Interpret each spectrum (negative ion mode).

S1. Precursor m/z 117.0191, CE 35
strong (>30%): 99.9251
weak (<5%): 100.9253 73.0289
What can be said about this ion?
Ion formula C4H5O4-; adduct and structure open. The spectrum may be mixed. RT 459 s.

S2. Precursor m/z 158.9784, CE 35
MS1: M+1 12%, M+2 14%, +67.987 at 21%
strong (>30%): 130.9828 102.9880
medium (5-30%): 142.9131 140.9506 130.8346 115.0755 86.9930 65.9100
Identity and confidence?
Likely magnesium adduct ion: MgC3H3O6-. RT 460 s.

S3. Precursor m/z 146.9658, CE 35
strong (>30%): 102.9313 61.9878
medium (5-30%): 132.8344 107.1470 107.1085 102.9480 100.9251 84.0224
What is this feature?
Likely inorganic or metal-containing ion. This scan alone may not settle the call. The spectrum may be mixed. RT 468 s.

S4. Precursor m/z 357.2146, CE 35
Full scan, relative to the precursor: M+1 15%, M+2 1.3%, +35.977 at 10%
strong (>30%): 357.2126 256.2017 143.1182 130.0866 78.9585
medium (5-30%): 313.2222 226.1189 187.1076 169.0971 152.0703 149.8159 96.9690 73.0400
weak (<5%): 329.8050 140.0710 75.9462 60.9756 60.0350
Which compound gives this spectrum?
Mass differences fit CO2 to 313.2222. No formula scored well. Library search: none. RT 466 s.

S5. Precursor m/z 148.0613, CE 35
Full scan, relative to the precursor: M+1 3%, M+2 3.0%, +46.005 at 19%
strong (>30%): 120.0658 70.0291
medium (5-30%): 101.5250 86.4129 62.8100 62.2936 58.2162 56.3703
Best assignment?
Best ion formula, uncertain: C5H10NO4-. RT 465 s.
Peaks:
120.0658 C4H10NO3- (loss of CO)
70.0291 C3H4NO- (loss of C2H6O3)
Structure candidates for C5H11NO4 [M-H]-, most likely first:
N-[1,3-dihydroxy-2-(hydroxymethyl)propan-2-yl]formamide, O=CNC(CO)(CO)CO: 0.19
N-(2,3,4-trihydroxybutyl)formamide, O=CNCC(O)C(O)CO: 0.04
none of these: 0.77

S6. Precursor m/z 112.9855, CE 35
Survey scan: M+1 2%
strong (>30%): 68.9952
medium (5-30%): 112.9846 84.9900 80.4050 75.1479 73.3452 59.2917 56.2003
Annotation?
Likely Trifluoroacetic acid, O=C(O)C(F)(F)F (C2HF3O2, [M-H]-). RT 458 s.
Peaks:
112.9846 C2F3O2- precursor
84.9900 CF3O- (loss of CO)
68.9952 CF3- (loss of CO2)
Structure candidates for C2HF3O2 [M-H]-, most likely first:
Trifluoroacetic acid, O=C(O)C(F)(F)F: 0.81
none of these: 0.19

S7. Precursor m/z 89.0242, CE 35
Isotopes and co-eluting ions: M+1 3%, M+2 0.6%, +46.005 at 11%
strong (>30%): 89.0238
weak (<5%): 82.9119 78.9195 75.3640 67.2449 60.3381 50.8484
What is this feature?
Ion formula C3H5O3-; adduct and structure open. This scan alone may not settle the call. RT 465 s.

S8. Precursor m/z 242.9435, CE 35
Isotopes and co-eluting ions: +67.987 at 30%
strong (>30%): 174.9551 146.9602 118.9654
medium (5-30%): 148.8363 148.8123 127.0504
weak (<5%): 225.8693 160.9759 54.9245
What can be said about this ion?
Likely inorganic or metal-containing ion. This scan alone may not settle the call. RT 461 s.

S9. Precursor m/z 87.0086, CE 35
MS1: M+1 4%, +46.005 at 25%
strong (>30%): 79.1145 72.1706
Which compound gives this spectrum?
Best ion formula, uncertain: C3H3O3-. This scan alone may not settle the call. Some main peaks are unassigned, so the spectrum may be mixed. RT 466 s.

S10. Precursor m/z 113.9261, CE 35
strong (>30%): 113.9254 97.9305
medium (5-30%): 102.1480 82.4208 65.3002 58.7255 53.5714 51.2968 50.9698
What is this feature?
Likely inorganic or metal-containing ion. This scan alone may not settle the call. RT 464 s.

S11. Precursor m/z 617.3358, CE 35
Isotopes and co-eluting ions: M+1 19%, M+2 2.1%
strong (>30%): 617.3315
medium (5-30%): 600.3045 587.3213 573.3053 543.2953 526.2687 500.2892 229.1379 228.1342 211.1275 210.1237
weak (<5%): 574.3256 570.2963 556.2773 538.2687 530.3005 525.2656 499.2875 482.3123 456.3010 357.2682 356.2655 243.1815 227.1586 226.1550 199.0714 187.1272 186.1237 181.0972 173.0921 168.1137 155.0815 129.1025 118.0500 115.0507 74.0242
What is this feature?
Ion formula C26H46N7O10-; adduct and structure open. Class: Carboxylic acids and derivatives. What was isolated is the M+1 isotope of that ion. RT 467 s.

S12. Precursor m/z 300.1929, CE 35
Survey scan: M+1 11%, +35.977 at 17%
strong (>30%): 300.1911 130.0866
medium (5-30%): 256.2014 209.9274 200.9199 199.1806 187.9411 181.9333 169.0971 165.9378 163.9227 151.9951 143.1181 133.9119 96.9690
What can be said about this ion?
C14H26N3O4-; most likely C14H27N3O4 as [M-H]-. No structure assigned. This scan alone may not settle the call. RT 461 s.
Peaks:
300.1911 C14H26N3O4- precursor
256.2014 C13H26N3O2- (loss of CO2)
199.1806 C11H23N2O- (loss of C3H3NO3)
169.0971 C8H13N2O2- (loss of C6H13NO2)
143.1181 C7H15N2O- (loss of C7H11NO3)
130.0866 C6H12NO2- (loss of C8H14N2O2)
Structure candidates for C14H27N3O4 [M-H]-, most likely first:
Gly-Leu-Leu, CC(C)CC(NC(=O)C(CC(C)C)NC(=O)CN)C(=O)O: 0.12
CC(C)CC(N)C(=O)NCC(=O)NC(CC(C)C)C(=O)O: 0.07
Gly-Ile-Ile, CCC(C)C(NC(=O)C(NC(=O)CN)C(C)CC)C(=O)O: 0.06
Gly-Leu-Ile, CCC(C)C(NC(=O)C(CC(C)C)NC(=O)CN)C(=O)O: 0.06
Gly-Ile-Leu, CCC(C)C(NC(=O)CN)C(=O)NC(CC(C)C)C(=O)O: 0.06
none of these: 0.63

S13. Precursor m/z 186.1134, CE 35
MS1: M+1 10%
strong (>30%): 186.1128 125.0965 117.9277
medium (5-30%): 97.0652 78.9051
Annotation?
C9H16NO3-; most likely C9H17NO3 as [M-H]-. No structure assigned. RT 458 s.
Peaks:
186.1128 C9H16NO3- precursor
125.0965 C8H13O- (loss of CH3NO2)
97.0652 C6H9O- (loss of C3H7NO2)

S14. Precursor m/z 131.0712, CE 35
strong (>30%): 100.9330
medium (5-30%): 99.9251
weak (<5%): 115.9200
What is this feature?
Likely inorganic or metal-containing ion. The spectrum may be mixed. RT 460 s.

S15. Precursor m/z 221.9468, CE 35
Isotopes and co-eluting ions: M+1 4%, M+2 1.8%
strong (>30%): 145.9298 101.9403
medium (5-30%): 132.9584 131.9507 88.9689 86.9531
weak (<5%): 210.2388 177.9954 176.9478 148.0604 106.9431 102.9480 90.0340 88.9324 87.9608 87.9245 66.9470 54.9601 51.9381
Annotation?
Likely inorganic or metal-containing ion. RT 460 s.

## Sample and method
Sample origin: Homo sapiens
Acquired on: Thermo Fusion Tribrid Orbitrap
Study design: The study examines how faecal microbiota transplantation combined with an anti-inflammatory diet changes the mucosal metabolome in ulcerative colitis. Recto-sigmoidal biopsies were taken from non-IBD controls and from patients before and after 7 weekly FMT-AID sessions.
Material: colon biopsy
Treatment: none (non-IBD control)
Clinical group: non-IBD control
Run details: factor: Control; sample source: Biopsy
Dataset: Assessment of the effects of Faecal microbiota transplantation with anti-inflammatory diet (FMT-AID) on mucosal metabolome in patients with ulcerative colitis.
